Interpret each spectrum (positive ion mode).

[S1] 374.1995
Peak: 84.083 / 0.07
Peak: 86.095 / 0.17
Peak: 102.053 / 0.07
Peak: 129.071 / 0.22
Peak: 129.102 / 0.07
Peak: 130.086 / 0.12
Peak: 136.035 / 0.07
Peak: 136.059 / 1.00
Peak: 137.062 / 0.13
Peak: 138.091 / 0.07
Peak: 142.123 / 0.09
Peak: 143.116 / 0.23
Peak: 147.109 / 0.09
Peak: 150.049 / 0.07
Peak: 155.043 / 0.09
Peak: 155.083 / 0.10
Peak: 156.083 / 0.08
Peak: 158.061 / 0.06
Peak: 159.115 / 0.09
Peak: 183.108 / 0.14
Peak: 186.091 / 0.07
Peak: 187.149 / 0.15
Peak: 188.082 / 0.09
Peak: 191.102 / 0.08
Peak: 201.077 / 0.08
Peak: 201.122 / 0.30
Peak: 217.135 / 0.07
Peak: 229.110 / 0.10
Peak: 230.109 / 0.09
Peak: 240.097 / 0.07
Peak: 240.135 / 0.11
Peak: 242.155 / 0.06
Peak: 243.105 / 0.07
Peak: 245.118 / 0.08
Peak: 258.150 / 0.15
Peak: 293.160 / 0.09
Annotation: By mass alone: 142.123 C8H16NO+, 138.091 C8H12NO+, 129.102 C6H13N2O+. No formula scored well. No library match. Elutes at 1.3 min.

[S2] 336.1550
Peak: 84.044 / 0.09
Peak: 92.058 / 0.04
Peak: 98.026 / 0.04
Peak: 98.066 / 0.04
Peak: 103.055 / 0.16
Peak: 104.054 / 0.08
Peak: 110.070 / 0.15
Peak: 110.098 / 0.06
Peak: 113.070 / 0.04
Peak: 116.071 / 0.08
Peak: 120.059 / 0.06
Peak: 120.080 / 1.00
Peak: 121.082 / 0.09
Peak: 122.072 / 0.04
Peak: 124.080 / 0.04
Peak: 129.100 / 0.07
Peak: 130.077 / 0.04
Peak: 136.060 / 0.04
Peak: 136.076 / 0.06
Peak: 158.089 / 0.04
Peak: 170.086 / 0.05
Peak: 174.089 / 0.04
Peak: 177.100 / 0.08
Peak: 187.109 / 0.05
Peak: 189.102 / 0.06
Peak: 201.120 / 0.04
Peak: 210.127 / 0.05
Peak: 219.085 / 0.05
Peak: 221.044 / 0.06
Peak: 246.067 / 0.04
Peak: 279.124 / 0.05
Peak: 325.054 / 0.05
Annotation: By mass alone: 136.076 C8H10NO+, 84.044 C4H6NO+. No formula scored well. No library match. Elutes at 2.1 min.

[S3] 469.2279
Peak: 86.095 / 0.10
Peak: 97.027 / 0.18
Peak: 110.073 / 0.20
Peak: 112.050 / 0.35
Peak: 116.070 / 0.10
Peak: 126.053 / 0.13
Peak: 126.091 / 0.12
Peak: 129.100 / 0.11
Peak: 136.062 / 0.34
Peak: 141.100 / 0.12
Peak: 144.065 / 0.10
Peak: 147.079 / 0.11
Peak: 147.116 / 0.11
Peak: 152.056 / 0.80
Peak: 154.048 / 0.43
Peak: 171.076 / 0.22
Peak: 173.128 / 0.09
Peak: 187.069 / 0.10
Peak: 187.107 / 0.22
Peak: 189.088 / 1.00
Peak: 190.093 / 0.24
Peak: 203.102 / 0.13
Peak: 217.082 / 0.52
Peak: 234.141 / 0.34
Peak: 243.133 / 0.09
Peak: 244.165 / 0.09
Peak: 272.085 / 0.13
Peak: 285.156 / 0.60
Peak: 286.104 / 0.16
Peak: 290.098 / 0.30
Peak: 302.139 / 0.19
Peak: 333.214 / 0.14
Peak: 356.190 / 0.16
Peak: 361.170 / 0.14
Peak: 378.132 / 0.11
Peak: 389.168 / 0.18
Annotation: By mass alone: 171.076 C7H11N2O3+, 147.116 C11H15+, 144.065 C6H10NO3+, 116.070 C5H10NO2+, 86.095 C5H12N+. No formula scored well. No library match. Elutes at 2.4 min.

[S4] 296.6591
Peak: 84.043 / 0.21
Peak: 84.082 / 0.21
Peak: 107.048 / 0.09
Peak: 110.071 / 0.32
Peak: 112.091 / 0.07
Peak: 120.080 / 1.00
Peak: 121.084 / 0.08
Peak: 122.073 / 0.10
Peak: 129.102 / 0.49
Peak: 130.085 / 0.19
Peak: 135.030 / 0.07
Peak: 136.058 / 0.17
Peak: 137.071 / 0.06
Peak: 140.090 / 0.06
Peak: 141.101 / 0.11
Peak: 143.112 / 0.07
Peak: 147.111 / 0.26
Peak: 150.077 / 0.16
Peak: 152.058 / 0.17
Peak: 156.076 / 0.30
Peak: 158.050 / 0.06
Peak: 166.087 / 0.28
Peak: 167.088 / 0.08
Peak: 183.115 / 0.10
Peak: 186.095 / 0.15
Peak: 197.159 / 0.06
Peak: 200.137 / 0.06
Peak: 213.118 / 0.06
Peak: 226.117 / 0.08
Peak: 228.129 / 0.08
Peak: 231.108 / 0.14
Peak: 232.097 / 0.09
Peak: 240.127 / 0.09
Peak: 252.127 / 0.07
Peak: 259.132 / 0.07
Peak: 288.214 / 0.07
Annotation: No formula scored well. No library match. Elutes at 2.4 min.

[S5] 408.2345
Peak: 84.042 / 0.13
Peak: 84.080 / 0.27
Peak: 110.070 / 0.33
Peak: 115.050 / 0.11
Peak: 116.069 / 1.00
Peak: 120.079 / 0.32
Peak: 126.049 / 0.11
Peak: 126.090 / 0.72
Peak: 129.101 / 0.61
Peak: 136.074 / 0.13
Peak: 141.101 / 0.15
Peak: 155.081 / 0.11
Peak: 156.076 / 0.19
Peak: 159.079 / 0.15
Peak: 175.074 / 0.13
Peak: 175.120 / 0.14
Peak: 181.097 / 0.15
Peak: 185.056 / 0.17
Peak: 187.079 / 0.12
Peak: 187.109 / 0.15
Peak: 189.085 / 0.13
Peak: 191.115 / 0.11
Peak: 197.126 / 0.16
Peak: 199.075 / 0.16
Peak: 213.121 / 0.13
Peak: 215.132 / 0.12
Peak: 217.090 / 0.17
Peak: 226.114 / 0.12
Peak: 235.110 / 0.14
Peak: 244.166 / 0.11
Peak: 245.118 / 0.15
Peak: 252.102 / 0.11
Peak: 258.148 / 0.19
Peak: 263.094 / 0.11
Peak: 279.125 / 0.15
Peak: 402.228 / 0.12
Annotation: By mass alone: 156.076 C6H10N3O2+, 115.050 C4H7N2O2+, 110.070 C5H8N3+, 84.080 C5H10N+. Often a marker: 110.070 (histidine immonium), 84.080 (lysine or pipecolate immonium); isomers are possible. No formula scored well. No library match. Elutes at 2.4 min.

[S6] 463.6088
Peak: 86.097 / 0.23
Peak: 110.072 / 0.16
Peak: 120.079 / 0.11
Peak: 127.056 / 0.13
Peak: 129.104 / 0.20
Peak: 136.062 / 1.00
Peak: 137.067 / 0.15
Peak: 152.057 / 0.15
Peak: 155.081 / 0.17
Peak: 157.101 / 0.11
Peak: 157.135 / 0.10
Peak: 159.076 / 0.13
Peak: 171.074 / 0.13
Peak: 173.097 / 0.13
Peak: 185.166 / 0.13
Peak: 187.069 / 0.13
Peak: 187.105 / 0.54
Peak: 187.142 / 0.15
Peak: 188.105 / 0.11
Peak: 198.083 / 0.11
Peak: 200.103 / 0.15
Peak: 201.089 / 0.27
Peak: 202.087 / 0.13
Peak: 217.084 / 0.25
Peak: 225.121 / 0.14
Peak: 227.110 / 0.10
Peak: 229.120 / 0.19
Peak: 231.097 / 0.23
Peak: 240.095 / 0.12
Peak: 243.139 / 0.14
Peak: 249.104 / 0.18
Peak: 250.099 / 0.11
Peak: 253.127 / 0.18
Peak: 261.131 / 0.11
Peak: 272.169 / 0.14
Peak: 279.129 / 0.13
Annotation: By mass alone: 159.076 C6H11N2O3+, 157.101 C12H13+, 86.097 C5H12N+. Often a marker: 86.097 (leucine or isoleucine immonium); isomers are possible. No formula scored well. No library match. Elutes at 2.5 min.

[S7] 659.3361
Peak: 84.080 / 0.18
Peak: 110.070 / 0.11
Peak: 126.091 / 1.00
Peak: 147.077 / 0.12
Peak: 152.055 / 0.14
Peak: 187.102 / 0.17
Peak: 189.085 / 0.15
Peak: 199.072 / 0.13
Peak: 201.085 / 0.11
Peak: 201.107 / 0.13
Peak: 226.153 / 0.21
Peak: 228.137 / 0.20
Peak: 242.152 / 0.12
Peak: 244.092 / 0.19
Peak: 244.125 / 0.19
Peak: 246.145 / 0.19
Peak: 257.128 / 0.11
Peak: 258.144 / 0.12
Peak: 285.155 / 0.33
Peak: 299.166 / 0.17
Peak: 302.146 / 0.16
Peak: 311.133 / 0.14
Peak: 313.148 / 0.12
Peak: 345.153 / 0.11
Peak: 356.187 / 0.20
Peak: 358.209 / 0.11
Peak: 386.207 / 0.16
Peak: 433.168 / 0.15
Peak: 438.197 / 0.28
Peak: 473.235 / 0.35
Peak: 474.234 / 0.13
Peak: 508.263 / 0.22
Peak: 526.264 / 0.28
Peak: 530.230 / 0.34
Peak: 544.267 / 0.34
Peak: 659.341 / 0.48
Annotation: Tentative composition C27H47N8O11+. This spectrum alone may not be enough to confirm it. Elutes at 2.5 min.
Peaks: 84.080 C5H10N+; 110.070 C5H8N3+; 126.091 C7H12NO+; 226.153 C9H18N6O+•; 228.137 C15H18NO+; 244.092 C9H14N3O5+; 244.125 C5H18N5O6+; 257.128 C15H17N2O2+; 299.166 C8H23N6O6+; 302.146 C11H20N5O5+; 386.207 C21H28N3O4+; 530.230 C23H36N3O11+ (loss of C4H11N5); 659.341 C27H47N8O11+ (precursor)

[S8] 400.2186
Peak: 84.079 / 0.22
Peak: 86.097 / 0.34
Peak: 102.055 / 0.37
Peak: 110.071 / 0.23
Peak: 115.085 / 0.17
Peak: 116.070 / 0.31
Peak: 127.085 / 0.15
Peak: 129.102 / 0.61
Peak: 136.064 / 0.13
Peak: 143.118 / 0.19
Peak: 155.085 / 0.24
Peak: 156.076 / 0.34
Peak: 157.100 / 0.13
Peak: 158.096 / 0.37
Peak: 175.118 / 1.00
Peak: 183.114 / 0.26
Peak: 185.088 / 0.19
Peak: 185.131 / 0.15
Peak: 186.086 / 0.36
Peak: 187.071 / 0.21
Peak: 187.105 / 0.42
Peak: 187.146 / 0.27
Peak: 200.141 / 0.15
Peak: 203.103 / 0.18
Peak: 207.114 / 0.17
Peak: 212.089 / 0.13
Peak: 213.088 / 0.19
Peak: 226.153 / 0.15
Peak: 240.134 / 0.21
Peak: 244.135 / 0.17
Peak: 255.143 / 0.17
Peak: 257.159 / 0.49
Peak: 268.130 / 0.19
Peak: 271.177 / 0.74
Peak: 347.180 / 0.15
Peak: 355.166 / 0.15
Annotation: Losses from the precursor: C5H7NO3 to 271.177. By mass alone: 158.096 C11H12N+, 157.100 C12H13+, 155.085 C12H11+, 143.118 C7H15N2O+, 116.070 C5H10NO2+, 115.085 C5H11N2O+, 102.055 C4H8NO2+. No formula scored well. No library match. Elutes at 2.5 min.

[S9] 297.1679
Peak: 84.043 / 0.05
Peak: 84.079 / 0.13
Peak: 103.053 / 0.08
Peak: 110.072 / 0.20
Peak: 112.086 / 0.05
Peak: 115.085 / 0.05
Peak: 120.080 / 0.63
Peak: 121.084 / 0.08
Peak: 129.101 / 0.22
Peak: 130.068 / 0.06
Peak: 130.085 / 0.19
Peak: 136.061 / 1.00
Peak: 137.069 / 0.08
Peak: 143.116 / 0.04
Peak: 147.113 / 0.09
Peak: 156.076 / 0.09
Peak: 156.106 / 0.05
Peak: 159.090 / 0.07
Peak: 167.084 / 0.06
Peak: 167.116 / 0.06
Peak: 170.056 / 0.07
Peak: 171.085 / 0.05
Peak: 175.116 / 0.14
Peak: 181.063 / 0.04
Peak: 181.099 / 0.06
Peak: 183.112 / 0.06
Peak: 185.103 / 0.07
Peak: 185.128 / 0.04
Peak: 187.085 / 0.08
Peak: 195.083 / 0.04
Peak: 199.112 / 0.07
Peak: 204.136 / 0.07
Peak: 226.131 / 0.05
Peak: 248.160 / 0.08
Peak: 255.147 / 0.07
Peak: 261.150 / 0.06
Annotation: By mass alone: 156.076 C6H10N3O2+, 120.080 C8H10N+, 115.085 C5H11N2O+, 112.086 C5H10N3+, 103.053 C8H7+. Often a marker: 120.080 (phenylalanine immonium); isomers are possible. No formula scored well. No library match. Elutes at 2.6 min.

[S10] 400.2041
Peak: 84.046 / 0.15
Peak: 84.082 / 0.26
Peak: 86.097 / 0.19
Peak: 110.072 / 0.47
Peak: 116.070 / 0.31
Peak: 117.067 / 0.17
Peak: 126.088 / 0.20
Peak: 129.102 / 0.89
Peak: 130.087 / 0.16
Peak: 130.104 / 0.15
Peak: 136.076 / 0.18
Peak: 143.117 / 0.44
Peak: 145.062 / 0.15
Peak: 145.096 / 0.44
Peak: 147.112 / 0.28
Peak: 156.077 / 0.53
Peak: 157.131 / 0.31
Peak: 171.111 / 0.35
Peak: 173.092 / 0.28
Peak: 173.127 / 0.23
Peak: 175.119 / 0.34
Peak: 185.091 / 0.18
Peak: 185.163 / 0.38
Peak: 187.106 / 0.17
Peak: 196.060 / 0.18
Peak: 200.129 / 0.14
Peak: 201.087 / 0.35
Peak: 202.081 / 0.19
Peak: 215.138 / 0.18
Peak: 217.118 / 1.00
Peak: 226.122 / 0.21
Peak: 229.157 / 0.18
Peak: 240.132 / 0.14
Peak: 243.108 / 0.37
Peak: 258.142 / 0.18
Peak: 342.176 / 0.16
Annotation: By mass alone: 147.112 C6H15N2O2+, 145.096 C6H13N2O2+, 136.076 C8H10NO+, 116.070 C5H10NO2+, 86.097 C5H12N+. Often a marker: 136.076 (tyrosine immonium), 86.097 (leucine or isoleucine immonium); isomers are possible. No formula scored well. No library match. Elutes at 2.7 min.

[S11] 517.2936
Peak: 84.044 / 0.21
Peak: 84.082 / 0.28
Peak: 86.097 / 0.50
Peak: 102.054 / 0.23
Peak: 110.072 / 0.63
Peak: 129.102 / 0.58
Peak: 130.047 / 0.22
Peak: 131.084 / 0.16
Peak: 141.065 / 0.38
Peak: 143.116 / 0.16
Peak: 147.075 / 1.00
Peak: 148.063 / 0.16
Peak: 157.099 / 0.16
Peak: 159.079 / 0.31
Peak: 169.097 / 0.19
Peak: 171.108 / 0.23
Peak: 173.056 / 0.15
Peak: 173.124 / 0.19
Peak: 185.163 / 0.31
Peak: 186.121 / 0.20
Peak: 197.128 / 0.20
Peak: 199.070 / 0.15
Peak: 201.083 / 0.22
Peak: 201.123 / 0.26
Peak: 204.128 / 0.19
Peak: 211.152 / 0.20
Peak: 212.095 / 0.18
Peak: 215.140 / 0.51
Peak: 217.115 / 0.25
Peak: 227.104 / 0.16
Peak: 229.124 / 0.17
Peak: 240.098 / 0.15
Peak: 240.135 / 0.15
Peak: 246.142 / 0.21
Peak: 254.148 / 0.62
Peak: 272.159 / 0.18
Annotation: By mass alone: 141.065 C6H9N2O2+, 102.054 C4H8NO2+, 86.097 C5H12N+, 84.082 C5H10N+, 84.044 C4H6NO+. Often a marker: 86.097 (leucine or isoleucine immonium), 84.082 (lysine or pipecolate immonium), 84.044 (glutamate or glutamine fragment); isomers are possible. No formula scored well. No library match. Elutes at 2.8 min.

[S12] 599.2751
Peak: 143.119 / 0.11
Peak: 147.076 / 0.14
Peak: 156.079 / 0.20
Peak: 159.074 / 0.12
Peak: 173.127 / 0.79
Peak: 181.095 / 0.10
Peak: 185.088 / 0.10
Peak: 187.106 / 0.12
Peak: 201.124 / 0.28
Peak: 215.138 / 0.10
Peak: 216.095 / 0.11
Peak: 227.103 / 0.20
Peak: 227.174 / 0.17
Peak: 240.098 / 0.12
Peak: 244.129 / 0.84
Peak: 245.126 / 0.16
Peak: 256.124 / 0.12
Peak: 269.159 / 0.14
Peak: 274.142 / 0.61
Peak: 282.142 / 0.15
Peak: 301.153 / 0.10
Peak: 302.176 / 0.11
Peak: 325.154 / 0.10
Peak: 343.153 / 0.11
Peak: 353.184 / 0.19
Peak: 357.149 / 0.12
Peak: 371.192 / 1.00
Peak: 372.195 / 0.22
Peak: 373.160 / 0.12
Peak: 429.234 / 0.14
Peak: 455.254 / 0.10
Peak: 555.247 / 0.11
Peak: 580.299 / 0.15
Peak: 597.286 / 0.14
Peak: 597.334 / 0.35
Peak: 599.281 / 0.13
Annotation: By mass alone: 147.076 C5H11N2O3+. No formula scored well. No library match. Elutes at 2.8 min.

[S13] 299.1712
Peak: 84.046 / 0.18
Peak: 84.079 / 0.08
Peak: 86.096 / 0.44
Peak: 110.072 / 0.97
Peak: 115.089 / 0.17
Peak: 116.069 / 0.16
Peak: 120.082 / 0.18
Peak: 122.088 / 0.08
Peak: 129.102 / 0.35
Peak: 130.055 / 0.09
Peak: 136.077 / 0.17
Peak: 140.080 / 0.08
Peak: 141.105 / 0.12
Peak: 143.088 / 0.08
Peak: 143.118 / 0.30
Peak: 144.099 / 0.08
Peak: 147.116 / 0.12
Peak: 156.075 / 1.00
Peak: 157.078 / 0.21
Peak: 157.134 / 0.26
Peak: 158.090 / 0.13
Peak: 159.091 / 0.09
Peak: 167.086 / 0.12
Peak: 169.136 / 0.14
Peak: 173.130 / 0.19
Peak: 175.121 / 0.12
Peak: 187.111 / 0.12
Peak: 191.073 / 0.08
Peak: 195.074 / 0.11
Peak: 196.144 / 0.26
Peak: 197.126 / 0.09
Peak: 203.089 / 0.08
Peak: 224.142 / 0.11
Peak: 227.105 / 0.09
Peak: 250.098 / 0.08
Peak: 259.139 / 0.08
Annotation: By mass alone: 159.091 C10H11N2+, 157.134 C8H17N2O+, 147.116 C11H15+, 116.069 C5H10NO2+, 86.096 C5H12N+. Often a marker: 86.096 (leucine or isoleucine immonium); isomers are possible. Candidate ion formulas, none certain: C13H23N4O4+, score 0.16. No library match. Elutes at 2.8 min.

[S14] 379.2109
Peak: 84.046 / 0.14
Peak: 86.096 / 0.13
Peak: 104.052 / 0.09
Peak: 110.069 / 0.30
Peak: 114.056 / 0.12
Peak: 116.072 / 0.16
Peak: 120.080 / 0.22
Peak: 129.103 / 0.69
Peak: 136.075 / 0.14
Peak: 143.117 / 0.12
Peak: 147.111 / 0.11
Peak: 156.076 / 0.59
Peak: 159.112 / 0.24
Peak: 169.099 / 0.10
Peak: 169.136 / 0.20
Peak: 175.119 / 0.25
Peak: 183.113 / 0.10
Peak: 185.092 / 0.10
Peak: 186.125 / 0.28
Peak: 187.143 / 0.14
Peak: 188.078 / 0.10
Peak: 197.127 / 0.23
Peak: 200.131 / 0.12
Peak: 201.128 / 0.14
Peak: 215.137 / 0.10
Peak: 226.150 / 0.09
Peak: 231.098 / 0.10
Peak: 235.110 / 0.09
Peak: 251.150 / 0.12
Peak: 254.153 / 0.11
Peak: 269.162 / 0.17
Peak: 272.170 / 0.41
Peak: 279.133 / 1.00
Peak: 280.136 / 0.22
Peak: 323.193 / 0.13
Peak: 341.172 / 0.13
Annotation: By mass alone: 156.076 C6H10N3O2+, 129.103 C6H13N2O+, 120.080 C8H10N+, 86.096 C5H12N+. Often a marker: 120.080 (phenylalanine immonium); isomers are possible. No formula scored well. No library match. Elutes at 2.9 min.

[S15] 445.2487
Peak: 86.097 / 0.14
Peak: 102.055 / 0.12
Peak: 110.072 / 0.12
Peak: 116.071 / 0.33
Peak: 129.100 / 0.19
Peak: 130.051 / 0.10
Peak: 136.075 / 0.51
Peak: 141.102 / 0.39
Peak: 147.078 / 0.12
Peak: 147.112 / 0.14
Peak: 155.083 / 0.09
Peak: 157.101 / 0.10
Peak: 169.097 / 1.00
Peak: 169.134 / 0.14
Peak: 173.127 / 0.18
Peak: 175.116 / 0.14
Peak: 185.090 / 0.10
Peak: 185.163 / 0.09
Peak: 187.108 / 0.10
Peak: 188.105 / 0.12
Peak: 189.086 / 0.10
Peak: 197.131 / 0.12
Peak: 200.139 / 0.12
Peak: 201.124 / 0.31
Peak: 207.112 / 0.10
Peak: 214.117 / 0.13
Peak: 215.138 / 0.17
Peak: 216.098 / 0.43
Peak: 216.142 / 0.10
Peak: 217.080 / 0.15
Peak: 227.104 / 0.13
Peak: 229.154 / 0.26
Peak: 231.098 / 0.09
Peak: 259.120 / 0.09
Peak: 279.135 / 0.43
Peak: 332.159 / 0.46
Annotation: By mass alone: 169.134 C9H17N2O+, 157.101 C12H13+, 147.112 C6H15N2O2+, 116.071 C5H10NO2+, 102.055 C4H8NO2+, 86.097 C5H12N+. No formula scored well. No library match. Elutes at 2.9 min.

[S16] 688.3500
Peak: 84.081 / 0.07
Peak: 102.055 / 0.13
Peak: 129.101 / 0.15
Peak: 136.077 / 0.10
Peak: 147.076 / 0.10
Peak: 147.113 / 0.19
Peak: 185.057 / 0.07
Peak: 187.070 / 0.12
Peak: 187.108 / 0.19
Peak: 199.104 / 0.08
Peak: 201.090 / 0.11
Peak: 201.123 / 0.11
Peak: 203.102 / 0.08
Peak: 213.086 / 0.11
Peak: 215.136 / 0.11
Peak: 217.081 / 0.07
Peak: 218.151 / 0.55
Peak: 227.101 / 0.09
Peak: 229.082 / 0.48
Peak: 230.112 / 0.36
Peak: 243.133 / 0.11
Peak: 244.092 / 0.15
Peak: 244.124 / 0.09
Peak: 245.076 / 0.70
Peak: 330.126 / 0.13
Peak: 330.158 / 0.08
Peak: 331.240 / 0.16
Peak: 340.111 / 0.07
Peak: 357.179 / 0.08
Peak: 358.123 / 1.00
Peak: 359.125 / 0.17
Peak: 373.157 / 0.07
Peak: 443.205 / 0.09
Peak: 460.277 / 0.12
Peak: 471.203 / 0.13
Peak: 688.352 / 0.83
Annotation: By mass alone: 147.076 C5H11N2O3+, 102.055 C4H8NO2+, 84.081 C5H10N+. No formula scored well. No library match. Elutes at 2.9 min.

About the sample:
Species: Mus musculus
Mass spectrometer: maXis
Method: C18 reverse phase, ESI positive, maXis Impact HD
Material: duodenum
Extract: methanol-water (7:3)
Health: healthy
Background: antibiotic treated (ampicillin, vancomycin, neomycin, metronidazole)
Treatment: gavage of Glycocholic acid
Dataset: Antibiotic Mice All Tissue
